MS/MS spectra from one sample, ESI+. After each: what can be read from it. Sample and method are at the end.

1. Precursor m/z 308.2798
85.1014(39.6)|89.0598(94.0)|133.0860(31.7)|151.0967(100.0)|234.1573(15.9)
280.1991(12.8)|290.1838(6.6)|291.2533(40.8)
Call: [M+NH4]+ of C16H34O4; a weak lead is 2-[2-(2-decoxyethoxy)ethoxy]ethanol, CCCCCCCCCCOCCOCCOCCO or something close to it. Class: Organooxygen compounds. Estimated probability 0.55. RT = 603 s.
Chance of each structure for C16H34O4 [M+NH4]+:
  2-[2-(2-decoxyethoxy)ethoxy]ethanol, CCCCCCCCCCOCCOCCOCCO 0.55
  2-[2-[2-(8-methylnonoxy)ethoxy]ethoxy]ethanol, CC(C)CCCCCCCOCCOCCOCCO 0.11
  none of these 0.34
Fragment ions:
  291.2533 C16H35O4+
  151.0967 C6H15O4+
  85.1014 C6H13+

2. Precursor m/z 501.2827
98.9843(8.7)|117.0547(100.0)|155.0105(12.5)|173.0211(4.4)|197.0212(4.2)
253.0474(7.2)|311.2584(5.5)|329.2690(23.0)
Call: Tentatively the lipid LPG 16:0;O (C22H45O10P, [M+H]+). Estimated probability 0.63. RT = 606 s.
Fragment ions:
  329.2690 C19H37O4+
  311.2584 C19H35O3+
  253.0474 C8H14O7P+
  197.0212 C5H10O6P+
  173.0211 C3H10O6P+
  155.0105 C3H8O5P+
  117.0547 C5H9O3+
  98.9843 H4O4P+

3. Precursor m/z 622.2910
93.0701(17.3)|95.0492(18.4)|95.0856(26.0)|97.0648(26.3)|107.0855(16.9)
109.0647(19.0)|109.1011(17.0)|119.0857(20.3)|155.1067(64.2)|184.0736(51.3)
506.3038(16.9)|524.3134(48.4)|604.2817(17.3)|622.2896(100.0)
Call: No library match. Ranked ion formulas (unconfirmed): C33H46NNaO7P+ (100% of fragment height); C35H45NO7P+ (100% of fragment height). Precursor loses H2O to 604.2817, H3PO4 to 524.3134. Small ions: 155.1067 C9H15O2+, 119.0857 C9H11+, 109.1011 C8H13+, 109.0647 C7H9O+, 107.0855 C8H11+, 97.0648 C6H9O+, 95.0856 C7H11+, 95.0492 C6H7O+, 93.0701 C7H9+. RT = 603 s

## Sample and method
Source given for the study: Ocean Environmental Samples
Mass spectrometer: Q Exactive
This injection: method: Q Exactive LC-MS
Title: 220420 PlumesBlooms EnvMetabOrbi
